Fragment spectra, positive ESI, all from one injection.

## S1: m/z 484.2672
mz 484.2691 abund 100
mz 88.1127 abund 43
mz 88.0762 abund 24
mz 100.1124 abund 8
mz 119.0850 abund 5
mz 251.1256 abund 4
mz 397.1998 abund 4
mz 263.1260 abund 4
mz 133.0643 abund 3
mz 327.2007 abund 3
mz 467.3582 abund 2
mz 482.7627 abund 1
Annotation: Ranked ion formulas (unconfirmed): C21H43NO9P+ (82% of fragment height); C28H38NO6+ (82% of fragment height); C26H39NNaO6+ (82% of fragment height). Fragments with one fitting formula: 119.0850 C9H11+, 100.1124 C6H14N+, 88.1127 C5H14N+, 88.0762 C4H10NO+. It comes off at 0.9 min.

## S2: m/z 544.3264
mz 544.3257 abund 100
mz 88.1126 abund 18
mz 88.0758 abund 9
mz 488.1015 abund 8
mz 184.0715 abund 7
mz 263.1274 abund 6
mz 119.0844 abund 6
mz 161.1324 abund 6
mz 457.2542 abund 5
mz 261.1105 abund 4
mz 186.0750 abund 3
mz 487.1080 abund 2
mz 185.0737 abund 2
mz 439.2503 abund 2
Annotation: Fragments with one fitting formula: 161.1324 C12H17+, 88.1126 C5H14N+, 88.0758 C4H10NO+. It comes off at 0.9 min.

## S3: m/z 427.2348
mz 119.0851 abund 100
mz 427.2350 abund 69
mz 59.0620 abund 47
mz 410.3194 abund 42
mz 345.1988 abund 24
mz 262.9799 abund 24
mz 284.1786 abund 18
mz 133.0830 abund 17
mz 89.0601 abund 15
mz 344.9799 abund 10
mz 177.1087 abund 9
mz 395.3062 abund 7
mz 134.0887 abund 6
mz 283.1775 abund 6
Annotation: Fragments with one fitting formula: 119.0851 C9H11+, 89.0601 C4H9O2+. It comes off at 0.9 min.

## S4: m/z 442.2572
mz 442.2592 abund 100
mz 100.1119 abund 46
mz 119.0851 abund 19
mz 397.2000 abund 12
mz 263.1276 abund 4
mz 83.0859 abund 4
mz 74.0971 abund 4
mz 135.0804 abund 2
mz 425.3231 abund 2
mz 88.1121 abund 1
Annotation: Ranked ion formulas (unconfirmed): C19H41NO8P+ (78% of fragment height); C26H36NO5+ (80% of fragment height). Mass differences fit C2H7N to 397.2000. Fragments with one fitting formula: 119.0851 C9H11+, 100.1119 C6H14N+, 83.0859 C6H11+, 74.0971 C4H12N+. It comes off at 0.9 min.

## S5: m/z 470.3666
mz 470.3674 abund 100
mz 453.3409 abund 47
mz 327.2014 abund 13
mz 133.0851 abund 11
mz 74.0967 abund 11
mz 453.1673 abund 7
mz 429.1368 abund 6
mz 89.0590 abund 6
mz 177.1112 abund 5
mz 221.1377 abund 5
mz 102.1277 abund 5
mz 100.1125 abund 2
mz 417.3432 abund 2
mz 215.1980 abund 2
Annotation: Tentative composition C23H52NO8+. Estimated probability 0.77. It comes off at 0.9 min.
Assigned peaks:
  89.0590 C4H9O2+
  133.0851 C6H13O3+
  177.1112 C8H17O4+
  221.1377 C10H21O5+
  327.2014 C14H31O8+
  453.3409 C23H49O8+ (loss of NH3)
  470.3674 C23H52NO8+ precursor

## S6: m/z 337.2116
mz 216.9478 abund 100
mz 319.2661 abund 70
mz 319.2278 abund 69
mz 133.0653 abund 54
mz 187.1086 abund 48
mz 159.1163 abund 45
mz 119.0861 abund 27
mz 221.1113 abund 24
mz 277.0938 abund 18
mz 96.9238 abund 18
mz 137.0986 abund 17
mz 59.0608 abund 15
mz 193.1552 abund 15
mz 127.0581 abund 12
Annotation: Fragments with one fitting formula: 159.1163 C12H15+, 119.0861 C9H11+, 59.0608 C2H7N2+. It comes off at 0.9 min.

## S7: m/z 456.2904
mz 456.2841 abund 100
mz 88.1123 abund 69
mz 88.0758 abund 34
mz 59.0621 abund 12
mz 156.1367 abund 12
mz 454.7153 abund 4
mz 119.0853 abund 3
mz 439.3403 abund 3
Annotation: Ranked ion formulas (unconfirmed): C31H38NO2+ (73% of fragment height). Fragments with one fitting formula: 88.1123 C5H14N+, 88.0758 C4H10NO+. It comes off at 0.9 min.

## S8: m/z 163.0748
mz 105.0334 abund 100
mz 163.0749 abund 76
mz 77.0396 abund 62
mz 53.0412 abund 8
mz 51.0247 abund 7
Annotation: Tentative composition C10H11O2+. The call may need more than this one scan. Estimated probability 0.68. It comes off at 0.9 min.
Assigned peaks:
  105.0334 C7H5O+ (loss of C3H6O)
  163.0749 C10H11O2+ precursor
Ranked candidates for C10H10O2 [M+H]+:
  Allyl benzoate, C=CCOC(=O)c1ccccc1 (20%)
  Benzoylacetone, CC(=O)CC(=O)c1ccccc1 (4%)
  cyclopropyl benzoate, O=C(OC1CC1)c1ccccc1 (3%)
  other (73%)

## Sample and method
Organism: Ovis aries
Treatment: gestational BPA
Material: plasma
Dose: high
Project: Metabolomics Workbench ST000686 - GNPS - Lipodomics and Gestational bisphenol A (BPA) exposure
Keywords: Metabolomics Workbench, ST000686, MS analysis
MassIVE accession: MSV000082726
